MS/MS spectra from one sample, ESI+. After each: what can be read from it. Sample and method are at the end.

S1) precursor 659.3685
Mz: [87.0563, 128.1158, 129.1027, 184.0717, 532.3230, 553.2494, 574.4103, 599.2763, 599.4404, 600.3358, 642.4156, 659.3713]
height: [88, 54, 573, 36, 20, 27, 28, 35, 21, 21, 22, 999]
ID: Low-mass fragments fit 129.1027 C6H13N2O+, 87.0563 C3H7N2O+. Retention 130 s.

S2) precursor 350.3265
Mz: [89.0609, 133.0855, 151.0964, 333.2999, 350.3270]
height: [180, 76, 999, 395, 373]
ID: [M+NH4]+ of C19H40O4; a weak lead is 2-[2-(2-tridecoxyethoxy)ethoxy]ethanol, CCCCCCCCCCCCCOCCOCCOCCO or something close to it. (p = 0.51). Retention 132 s.
Possible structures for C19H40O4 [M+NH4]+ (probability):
2-[2-(2-tridecoxyethoxy)ethoxy]ethanol, CCCCCCCCCCCCCOCCOCCOCCO (0.51)
not listed (0.49)

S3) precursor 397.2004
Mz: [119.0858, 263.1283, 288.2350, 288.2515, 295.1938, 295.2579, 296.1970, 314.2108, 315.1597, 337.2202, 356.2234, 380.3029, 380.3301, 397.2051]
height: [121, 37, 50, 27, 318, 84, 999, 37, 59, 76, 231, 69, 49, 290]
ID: Ion formula probably C24H29O5+. A better scan would help confirm this. Some main peaks are unassigned, so the spectrum may be mixed. Retention 132 s.

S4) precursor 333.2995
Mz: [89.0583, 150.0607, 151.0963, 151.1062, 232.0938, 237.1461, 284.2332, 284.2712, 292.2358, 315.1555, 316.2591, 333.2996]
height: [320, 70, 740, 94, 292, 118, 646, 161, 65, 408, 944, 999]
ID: Ion formula probably C19H41O4+. Retention 135 s.

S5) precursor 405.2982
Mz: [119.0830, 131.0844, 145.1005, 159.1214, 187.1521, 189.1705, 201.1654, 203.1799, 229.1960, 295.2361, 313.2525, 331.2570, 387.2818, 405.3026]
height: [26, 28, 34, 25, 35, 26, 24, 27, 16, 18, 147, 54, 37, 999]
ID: Tentatively the lipid MG 22:5 (C25H40O4, [M+H]+). Retention 138 s.

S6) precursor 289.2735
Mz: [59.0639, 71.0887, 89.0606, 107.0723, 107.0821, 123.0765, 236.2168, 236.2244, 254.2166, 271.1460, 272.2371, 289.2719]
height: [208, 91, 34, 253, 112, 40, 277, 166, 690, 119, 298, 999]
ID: Ion formula probably C17H37O3+. This ion alone may not settle the call. Retention 140 s.

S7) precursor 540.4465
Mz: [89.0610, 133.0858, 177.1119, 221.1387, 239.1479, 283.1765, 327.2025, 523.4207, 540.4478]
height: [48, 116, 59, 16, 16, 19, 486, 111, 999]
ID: Ion C28H62NO8+, likely [M+NH4]+ of C28H58O8; structure open. (p = 0.87). Retention 141 s.
Possible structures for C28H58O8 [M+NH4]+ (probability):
CCCCCCCCCCCCCCOCCOCCOCCOCCOCCOCCOCCO (0.26)
CCCCCCCCCCCCC(C)OCCOCCOCCOCCOCCOCCOCCO (in silico) (0.06)
not listed (0.68)

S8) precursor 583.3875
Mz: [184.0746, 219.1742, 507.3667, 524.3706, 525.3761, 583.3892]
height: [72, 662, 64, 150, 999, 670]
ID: Ion formula probably C33H51N4O5+. Retention 142 s.

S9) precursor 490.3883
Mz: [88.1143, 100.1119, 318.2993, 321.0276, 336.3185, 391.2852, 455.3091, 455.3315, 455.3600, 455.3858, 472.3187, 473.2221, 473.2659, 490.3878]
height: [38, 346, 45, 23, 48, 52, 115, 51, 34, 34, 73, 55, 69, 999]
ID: Ion formula probably C30H52NO4+. Retention 143 s.

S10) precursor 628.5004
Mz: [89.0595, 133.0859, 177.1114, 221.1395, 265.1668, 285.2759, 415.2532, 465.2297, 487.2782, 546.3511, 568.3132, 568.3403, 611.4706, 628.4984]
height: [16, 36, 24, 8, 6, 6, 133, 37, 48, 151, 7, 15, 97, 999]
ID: Ion C32H70NO10+, likely [M+NH4]+ of C32H66O10; structure open. (p = 0.84). Retention 144 s.
Possible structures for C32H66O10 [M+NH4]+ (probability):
CCCCCCCCCCCCCCOCCOCCOCCOCCOCCOCCOCCOCCOCCO (0.44)
CCCCCCCCCCCCC(C)OCCOCCOCCOCCOCCOCCOCCOCCOCCO (in silico) (0.03)
not listed (0.53)

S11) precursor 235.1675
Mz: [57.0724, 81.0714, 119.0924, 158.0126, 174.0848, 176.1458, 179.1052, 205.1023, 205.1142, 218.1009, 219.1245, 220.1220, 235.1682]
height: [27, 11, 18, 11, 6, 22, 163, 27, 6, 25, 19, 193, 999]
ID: Ion formula probably C15H23O2+. This spectrum alone may not be enough to confirm it. Retention 145 s.

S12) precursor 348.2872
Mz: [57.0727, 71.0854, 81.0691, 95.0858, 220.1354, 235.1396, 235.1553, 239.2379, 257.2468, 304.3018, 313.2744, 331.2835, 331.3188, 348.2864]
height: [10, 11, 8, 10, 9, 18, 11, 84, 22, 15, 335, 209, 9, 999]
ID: Ion formula probably C20H39NNaO2+. This ion alone may not settle the call. (p = 0.78). Retention 150 s.

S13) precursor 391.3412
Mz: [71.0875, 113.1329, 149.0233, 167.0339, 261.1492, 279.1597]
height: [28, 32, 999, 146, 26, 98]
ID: Ion formula C22H47O5+; adduct and structure open. This ion alone may not settle the call. Retention 155 s.

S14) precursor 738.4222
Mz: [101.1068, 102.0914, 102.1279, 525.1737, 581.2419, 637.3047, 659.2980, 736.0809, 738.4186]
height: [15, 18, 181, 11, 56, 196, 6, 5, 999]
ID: Tentative formulas, best first: C42H60NO10+ 0.20. Low-mass fragments fit 102.1279 C6H16N+, 101.1068 C5H13N2+. Retention 157 s.

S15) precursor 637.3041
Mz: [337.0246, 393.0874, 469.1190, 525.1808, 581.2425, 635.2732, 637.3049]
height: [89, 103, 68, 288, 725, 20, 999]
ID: Ion formula probably C33H51O8P2+. This ion alone may not settle the call. (p = 0.76). Retention 158 s.

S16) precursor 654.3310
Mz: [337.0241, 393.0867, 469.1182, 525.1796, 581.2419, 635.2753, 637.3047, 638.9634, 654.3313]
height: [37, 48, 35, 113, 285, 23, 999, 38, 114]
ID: [M+NH4]+ of C33H50O8P2; best candidate, uncertain: CC(C)(C)c1ccc(OP2(=O)OCC3(CO2)COP(=O)(Oc2ccc(C(C)(C)C)cc2C(C)(C)C)OC3)c(C(C)(C)C)c1. (p = 0.63). Retention 158 s.
Possible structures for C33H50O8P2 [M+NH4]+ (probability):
CC(C)(C)c1ccc(OP2(=O)OCC3(CO2)COP(=O)(Oc2ccc(C(C)(C)C)cc2C(C)(C)C)OC3)c(C(C)(C)C)c1 (0.63)
not listed (0.37)

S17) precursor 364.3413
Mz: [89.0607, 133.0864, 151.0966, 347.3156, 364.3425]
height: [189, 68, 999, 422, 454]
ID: [M+NH4]+ of C20H42O4; probably 2-[2-(2-tetradecoxyethoxy)ethoxy]ethanol, CCCCCCCCCCCCCCOCCOCCOCCO or a near isomer. Class: Organooxygen compounds. (p = 0.72). Retention 161 s.
Possible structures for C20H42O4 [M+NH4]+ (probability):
2-[2-(2-tetradecoxyethoxy)ethoxy]ethanol, CCCCCCCCCCCCCCOCCOCCOCCO (0.72)
not listed (0.28)

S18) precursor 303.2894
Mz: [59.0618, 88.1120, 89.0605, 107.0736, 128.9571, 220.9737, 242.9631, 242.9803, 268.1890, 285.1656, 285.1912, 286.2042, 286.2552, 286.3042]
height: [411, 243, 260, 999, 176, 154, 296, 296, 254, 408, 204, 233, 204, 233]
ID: Ion formula C18H39O3+; adduct and structure open. This ion alone may not settle the call. Retention 166 s.

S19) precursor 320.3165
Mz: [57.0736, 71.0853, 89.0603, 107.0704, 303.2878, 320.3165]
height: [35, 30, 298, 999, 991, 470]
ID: [M+NH4]+ of C18H38O3; a weak lead is 2-(2-tetradecoxyethoxy)ethanol, CCCCCCCCCCCCCCOCCOCCO or something close to it. (p = 0.62). Retention 166 s.
Possible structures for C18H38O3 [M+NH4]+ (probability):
2-(2-tetradecoxyethoxy)ethanol, CCCCCCCCCCCCCCOCCOCCO (0.62)
not listed (0.38)

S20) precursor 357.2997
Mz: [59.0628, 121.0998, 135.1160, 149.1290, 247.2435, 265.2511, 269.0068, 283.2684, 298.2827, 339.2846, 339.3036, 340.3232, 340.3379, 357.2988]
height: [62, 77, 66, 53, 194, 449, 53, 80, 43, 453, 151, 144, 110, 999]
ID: Ion formula C21H41O4+; adduct and structure open. A better scan would help confirm this. Retention 171 s.

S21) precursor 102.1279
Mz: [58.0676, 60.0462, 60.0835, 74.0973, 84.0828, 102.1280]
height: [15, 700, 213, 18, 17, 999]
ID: Ion formula probably C6H16N+. Retention 173 s.

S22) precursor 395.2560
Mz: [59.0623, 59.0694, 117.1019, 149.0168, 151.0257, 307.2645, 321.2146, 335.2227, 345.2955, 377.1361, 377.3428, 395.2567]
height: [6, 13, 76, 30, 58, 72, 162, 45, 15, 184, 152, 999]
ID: Ion formula probably C24H36NaO3+. A better scan would help confirm this. Retention 173 s.

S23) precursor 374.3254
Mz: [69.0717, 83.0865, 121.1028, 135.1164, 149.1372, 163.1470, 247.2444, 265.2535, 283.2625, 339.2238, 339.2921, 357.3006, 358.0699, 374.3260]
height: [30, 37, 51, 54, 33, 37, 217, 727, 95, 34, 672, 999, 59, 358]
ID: Ion formula probably C21H44NO4+. This ion alone may not settle the call. (p = 0.89). Retention 176 s.

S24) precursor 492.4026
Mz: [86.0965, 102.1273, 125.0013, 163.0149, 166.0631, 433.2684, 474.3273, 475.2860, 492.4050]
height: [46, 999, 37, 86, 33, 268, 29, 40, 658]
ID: Ion formula probably C30H54NO4+. (p = 0.81). Retention 177 s.

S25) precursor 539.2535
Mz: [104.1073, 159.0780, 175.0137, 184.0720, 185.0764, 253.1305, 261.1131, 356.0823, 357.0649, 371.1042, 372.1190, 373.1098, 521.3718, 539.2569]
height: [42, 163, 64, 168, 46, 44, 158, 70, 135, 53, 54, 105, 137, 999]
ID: Low-mass fragments fit 104.1073 C5H14NO+. Often a marker: 104.1073 (choline); isomers are possible. Retention 177 s.

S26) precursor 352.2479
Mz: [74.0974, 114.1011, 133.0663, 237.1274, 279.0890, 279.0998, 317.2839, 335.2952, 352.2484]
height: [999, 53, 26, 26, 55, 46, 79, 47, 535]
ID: Ion formula C20H34NO4+; adduct and structure open. A better scan would help confirm this. (p = 0.95). Retention 179 s.

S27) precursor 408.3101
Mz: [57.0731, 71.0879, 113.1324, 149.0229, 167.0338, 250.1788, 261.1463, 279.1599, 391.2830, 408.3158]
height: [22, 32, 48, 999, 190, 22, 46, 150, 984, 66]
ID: Ion C24H42NO4+, likely [M+NH4]+ of C24H38O4; structure open. (p = 0.87). Retention 179 s.
Possible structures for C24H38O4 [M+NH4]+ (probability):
Bis(2-ethylhexyl) terephthalate, CCCCC(CC)COC(=O)c1ccc(C(=O)OCC(CC)CCCC)cc1 (0.30)
bis(2-ethylhexyl) benzene-1,3-dicarboxylate, CCCCC(CC)COC(=O)c1cccc(C(=O)OCC(CC)CCCC)c1 (0.09)
dioctyl benzene-1,4-dicarboxylate, CCCCCCCCOC(=O)c1ccc(C(=O)OCCCCCCCC)cc1 (0.06)
bis(6-methylheptyl) benzene-1,3-dicarboxylate, CC(C)CCCCCOC(=O)c1cccc(C(=O)OCCCCCC(C)C)c1 (0.04)
dioctyl benzene-1,3-dicarboxylate, CCCCCCCCOC(=O)c1cccc(C(=O)OCCCCCCCC)c1 (0.04)
not listed (0.47)

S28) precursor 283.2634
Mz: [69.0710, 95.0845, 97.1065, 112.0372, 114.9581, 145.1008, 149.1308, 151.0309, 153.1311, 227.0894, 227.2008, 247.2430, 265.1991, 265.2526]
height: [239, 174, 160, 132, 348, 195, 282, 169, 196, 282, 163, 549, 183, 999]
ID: Neutral losses: H2O to 265.2526, 2 H2O to 247.2430, C4H8 to 227.2008. Retention 181 s.

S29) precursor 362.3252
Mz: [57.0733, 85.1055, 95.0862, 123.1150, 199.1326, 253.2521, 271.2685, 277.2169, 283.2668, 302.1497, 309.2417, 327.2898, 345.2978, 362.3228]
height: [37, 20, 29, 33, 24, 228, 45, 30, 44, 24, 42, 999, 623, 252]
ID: Ion formula probably C20H44NO4+. This ion alone may not settle the call. (p = 0.89). Retention 181 s.

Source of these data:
Study design: Tibialis anterior muscle from wild type mice and mdx/mTR mice, a model of muscular dystrophy, was profiled by metabolomics and shotgun lipidomics. The two genotype groups (6 mice each) are compared.
Run details: method: positive mode; run type: pooled QC
Study: Metabolomics Workbench ST000753 - GNPS - Comparison of the metabolome and lipidome of wild type and mdx/mTR mice
